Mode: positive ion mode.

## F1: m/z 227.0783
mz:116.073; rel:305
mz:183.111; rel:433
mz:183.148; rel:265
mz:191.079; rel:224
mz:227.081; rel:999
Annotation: The ion is C11H12N2NaO2+. Another ion of the same compound would help confirm this. Retention time: 77 s.

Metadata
Source: Homo sapiens
MS platform: maXis
Preparation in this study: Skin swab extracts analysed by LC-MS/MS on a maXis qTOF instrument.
Material: skin swab extract
Project: skin swabs
